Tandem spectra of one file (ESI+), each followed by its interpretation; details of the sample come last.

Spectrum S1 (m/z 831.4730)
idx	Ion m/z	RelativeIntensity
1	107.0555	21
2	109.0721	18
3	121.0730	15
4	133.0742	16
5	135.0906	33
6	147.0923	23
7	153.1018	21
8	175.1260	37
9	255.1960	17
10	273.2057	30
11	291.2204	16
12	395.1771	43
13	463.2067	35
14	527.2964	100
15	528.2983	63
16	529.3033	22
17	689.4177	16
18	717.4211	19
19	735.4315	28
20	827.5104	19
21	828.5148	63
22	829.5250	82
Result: Fragments with one fitting formula: 147.0923 C9H11N2+. tR 6.6 min.

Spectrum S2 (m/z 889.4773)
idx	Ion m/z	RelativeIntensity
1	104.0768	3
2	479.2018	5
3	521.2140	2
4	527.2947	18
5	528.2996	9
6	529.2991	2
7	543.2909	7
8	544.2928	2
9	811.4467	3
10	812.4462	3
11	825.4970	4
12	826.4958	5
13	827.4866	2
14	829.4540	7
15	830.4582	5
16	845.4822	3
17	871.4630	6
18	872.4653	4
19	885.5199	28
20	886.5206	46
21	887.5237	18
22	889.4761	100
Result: Losses from the precursor: H2O to 871.4630, C2H4O2 to 829.4540. tR 6.6 min.

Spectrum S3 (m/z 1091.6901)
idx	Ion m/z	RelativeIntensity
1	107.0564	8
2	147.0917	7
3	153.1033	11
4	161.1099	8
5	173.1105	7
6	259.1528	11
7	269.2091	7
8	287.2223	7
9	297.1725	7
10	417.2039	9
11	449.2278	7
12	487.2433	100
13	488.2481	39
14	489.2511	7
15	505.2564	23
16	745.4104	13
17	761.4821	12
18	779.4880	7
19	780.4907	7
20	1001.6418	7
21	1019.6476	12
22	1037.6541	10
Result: Losses from the precursor: 3 H2O to 1037.6541. Fragments with one fitting formula: 147.0917 C9H11N2+. tR 7.9 min.

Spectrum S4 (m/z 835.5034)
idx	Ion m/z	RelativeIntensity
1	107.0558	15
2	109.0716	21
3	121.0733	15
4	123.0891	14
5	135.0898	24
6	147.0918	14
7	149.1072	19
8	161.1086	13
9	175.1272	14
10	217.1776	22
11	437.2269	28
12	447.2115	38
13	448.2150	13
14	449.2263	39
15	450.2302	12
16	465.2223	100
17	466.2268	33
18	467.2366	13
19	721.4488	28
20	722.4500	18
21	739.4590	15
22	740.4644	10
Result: Fragments with one fitting formula: 149.1072 C9H13N2+, 147.0918 C9H11N2+. tR 6.6 min.

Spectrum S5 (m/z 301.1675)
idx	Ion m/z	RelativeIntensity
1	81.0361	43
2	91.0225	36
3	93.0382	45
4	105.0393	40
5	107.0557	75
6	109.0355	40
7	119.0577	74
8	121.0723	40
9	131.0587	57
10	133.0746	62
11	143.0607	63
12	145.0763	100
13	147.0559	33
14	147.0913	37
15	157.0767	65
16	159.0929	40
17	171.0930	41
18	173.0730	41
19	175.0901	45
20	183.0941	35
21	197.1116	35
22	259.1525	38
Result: Fragments with one fitting formula: 147.0913 C9H11N2+, 145.0763 C9H9N2+, 143.0607 C9H7N2+. tR 1.6 min.

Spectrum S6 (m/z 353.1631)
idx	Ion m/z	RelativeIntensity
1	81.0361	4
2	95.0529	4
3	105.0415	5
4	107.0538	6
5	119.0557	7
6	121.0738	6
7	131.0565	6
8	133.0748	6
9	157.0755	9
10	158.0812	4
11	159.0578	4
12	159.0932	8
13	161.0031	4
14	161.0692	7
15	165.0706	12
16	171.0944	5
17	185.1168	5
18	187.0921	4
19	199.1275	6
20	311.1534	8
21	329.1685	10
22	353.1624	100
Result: Fragments with one fitting formula: 157.0755 C10H9N2+. tR 4.5 min.

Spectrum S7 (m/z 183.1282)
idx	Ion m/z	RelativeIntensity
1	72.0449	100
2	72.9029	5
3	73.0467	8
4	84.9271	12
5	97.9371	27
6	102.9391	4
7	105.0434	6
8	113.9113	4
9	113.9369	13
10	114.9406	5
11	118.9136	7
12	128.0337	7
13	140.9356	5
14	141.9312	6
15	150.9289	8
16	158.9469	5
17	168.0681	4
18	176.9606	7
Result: No annotation. tR 1.0 min.

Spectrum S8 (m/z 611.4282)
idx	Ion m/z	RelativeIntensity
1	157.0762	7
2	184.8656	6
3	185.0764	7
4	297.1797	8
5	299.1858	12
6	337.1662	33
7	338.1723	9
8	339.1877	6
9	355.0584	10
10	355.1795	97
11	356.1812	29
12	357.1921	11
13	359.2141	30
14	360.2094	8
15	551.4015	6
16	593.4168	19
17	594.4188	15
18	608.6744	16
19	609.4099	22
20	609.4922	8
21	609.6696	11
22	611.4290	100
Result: Losses from the precursor: H2O to 593.4168. Fragments with one fitting formula: 157.0762 C10H9N2+. tR 8.6 min.

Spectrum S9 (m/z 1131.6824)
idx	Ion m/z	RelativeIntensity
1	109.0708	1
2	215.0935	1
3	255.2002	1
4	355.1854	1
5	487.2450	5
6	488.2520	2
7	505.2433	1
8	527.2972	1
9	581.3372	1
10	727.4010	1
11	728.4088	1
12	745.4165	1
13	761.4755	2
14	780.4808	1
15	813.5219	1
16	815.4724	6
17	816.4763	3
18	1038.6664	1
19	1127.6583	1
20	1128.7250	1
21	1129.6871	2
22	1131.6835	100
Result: Not annotated. tR 7.8 min.

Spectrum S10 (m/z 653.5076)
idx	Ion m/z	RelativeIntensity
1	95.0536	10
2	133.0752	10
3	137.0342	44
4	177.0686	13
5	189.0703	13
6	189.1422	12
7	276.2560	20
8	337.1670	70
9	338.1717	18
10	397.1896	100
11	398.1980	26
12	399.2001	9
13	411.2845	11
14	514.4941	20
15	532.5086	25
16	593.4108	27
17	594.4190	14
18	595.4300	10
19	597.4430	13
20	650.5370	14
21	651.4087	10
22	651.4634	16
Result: Losses from the precursor: C4H8 to 597.4430. tR 9.6 min.

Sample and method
Species: Sarcophyton glaucum
Instrument: maXis
Sample metadata: latitude and longitude as deposited: 7.54 N, 134.47 E; material: soft coral crude extract; setting: West Channel; method: C18 reverse phase, ESI positive, maXis; extract: dichloromethane-methanol (1:1); strain: S. glaucum clade F
Project: Sarcophyton coral samples from Palau
